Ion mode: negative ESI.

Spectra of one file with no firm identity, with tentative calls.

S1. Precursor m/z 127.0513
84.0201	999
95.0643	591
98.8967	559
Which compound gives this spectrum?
Best ion formula, uncertain: C5H7N2O2-.

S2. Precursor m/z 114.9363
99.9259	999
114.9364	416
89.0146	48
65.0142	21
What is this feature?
Likely inorganic or metal-containing ion. Estimated probability 0.65.

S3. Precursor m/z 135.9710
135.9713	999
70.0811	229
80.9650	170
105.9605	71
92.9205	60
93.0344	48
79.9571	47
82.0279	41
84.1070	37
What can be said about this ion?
Best ion formula, uncertain: C2H2NO4S-. This spectrum alone may not be enough to confirm it.

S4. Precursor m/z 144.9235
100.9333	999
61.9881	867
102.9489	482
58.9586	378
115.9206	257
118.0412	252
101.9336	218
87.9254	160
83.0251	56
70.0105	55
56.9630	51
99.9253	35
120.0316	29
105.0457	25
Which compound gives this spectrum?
Likely inorganic or metal-containing ion. Estimated probability 0.65.

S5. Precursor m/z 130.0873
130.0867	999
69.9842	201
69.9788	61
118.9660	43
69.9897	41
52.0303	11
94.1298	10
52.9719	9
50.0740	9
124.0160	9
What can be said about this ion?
Likely formula C6H13NO2 ([M-H]-, ion C6H12NO2-).

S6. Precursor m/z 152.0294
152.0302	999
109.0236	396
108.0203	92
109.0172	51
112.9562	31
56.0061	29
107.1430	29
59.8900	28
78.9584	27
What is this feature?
Mass differences fit HNCO to 109.0236.

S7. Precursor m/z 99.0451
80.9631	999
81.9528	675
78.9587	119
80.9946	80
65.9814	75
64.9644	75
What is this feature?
Likely formula C5H8O2 ([M-H]-, ion C5H7O2-).

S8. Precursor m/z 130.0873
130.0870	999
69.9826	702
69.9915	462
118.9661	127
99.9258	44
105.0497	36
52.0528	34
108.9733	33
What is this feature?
Likely formula C6H13NO2 ([M-H]-, ion C6H12NO2-). Much of the strong signal is not assigned to this ion.

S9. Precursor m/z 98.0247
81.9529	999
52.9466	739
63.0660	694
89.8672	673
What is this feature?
Likely formula C4H5NO2 ([M-H]-, ion C4H4NO2-). Much of the strong signal is not assigned to this ion.

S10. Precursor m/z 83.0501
83.0500	999	precursor
67.0185	351	C4H3O-
70.0481	149
65.0393	52	C5H5-
81.0887	20
60.0269	13
What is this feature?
Best ion formula, uncertain: C5H7O-. Estimated probability 0.71.

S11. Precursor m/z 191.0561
111.0087	999	C5H3O3-
102.9488	633
101.0607	586	C5H9O2-
87.0087	558	C3H3O3-
85.0294	337	C4H5O2-
115.0399	251	C5H7O3-
191.0560	138	precursor
129.0556	132	C6H9O3-
58.9583	124
72.9926	60	C2HO3-
162.8938	59
146.9384	56
69.9517	50
69.9891	47
Which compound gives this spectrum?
[M-H]- of C7H12O6, probably Quinic acid, O=C(O)C1(O)CC(O)C(O)C(O)C1. Estimated probability 0.78.
Candidates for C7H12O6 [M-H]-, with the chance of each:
  Quinic acid, O=C(O)C1(O)CC(O)C(O)C(O)C1 (78%)
  2,4,5-trihydroxy-6-methyloxane-2-carboxylic acid, CC1OC(O)(C(=O)O)CC(O)C1O (5%)
  not listed (17%)

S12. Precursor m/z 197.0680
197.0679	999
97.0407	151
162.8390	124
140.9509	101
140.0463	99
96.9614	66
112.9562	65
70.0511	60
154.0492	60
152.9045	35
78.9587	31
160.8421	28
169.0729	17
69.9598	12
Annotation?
Mass differences fit CO to 169.0729. By mass alone: 169.0729 C6H9N4O2-, 140.0463 C5H6N3O2-, 97.0407 C4H5N2O-.

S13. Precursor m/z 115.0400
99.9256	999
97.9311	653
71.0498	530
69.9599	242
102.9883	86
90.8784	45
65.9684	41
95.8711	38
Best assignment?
Likely formula C5H8O3 ([M-H]-, ion C5H7O3-).

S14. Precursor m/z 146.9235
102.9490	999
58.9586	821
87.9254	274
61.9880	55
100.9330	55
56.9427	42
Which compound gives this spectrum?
Likely inorganic or metal-containing ion. Estimated probability 0.80.

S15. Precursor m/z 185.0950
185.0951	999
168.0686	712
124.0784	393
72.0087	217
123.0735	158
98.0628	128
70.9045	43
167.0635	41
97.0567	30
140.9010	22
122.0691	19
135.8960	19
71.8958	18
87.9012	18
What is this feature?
Mass differences fit NH3 to 168.0686.

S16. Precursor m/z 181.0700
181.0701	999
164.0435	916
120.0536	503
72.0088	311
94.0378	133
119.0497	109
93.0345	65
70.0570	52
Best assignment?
Mass differences fit NH3 to 164.0435. By mass alone: 119.0497 C8H7O-, 93.0345 C6H5O-, 72.0088 C2H2NO2-.

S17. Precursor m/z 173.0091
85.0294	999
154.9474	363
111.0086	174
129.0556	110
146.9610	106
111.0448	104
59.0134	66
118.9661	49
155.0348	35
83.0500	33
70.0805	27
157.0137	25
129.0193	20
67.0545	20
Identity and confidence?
By mass alone: 111.0086 C5H3O3-, 85.0294 C4H5O2-, 59.0134 C2H3O2-.

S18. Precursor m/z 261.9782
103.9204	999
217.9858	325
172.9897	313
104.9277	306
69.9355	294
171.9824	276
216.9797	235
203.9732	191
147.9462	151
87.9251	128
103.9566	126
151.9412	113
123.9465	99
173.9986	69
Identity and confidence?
Likely inorganic or metal-containing ion. Estimated probability 0.65.

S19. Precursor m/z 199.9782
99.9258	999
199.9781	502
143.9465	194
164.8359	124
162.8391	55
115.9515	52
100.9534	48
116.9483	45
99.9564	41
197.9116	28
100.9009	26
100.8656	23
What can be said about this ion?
Likely inorganic or metal-containing ion. Estimated probability 0.65.

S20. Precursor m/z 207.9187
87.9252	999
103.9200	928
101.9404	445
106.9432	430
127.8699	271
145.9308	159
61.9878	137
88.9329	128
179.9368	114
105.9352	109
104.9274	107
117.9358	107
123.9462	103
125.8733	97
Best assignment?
Likely inorganic or metal-containing ion. Estimated probability 0.80.

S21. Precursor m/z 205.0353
125.0244	999	C6H5O3-
125.8730	137
87.0085	78	C3H3O3-
160.9123	62
176.9079	62
101.0239	58	C4H5O3-
176.8956	51
71.0497	49	C4H7O-
99.0448	40
83.0135	33
70.0854	26
Annotation?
Tentatively 2-methylcitrate, CC(C(=O)O)C(O)(CC(=O)O)C(=O)O (C7H10O7, [M-H]-). Likely class: Carboxylic acids and derivatives. Estimated probability 0.68.
Candidates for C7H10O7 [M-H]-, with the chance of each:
  2-methylcitrate, CC(C(=O)O)C(O)(CC(=O)O)C(=O)O (68%)
  2-methylisocitrate, CC(O)(C(=O)O)C(CC(=O)O)C(=O)O (4%)
  Homocitric acid, O=C(O)CCC(O)(CC(=O)O)C(=O)O (4%)
  not listed (24%)

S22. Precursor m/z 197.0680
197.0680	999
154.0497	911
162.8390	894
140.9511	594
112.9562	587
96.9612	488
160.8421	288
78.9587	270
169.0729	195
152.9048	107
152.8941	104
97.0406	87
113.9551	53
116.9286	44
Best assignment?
Mass differences fit CO to 169.0729. By mass alone: 169.0729 C6H9N4O2-, 97.0406 C4H5N2O-.

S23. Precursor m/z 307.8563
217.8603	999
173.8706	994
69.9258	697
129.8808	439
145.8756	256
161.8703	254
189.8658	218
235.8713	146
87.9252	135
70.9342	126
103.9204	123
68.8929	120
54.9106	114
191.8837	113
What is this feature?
Likely inorganic or metal-containing ion. Estimated probability 0.65.

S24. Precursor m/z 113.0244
69.0341	999	C4H5O-
71.6978	200
68.9952	179
69.5626	156
87.9201	151
Identity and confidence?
Likely formula C5H6O3 ([M-H]-, ion C5H5O3-). Estimated probability 0.94.
Candidates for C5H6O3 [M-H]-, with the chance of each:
  oxopentenoic acid, CC(=O)C=CC(=O)O (37%)
  3-methyl-2-oxobut-3-enoic acid, C=C(C)C(=O)C(=O)O (8%)
  3-methyl-4-oxobut-2-enoic acid, CC(C=O)=CC(=O)O (5%)
  not listed (50%)

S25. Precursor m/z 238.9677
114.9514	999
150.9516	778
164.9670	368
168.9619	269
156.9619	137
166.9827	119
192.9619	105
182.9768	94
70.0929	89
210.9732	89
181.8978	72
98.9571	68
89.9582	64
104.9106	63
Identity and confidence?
Likely inorganic or metal-containing ion. Estimated probability 0.80.

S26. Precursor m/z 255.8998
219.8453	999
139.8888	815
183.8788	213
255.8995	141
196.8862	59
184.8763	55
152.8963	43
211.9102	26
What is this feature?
Likely inorganic or metal-containing ion. Estimated probability 0.80.

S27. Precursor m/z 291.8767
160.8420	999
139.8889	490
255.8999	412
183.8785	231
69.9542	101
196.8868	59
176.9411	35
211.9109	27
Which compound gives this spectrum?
Likely inorganic or metal-containing ion. Estimated probability 0.80.

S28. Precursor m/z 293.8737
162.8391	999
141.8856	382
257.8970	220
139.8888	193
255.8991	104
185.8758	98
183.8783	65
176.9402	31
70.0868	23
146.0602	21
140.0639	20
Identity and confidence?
Likely inorganic or metal-containing ion. Estimated probability 0.80.

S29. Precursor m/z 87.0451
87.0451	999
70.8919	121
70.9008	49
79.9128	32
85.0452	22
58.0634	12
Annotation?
Best ion formula, uncertain: C4H7O2-.
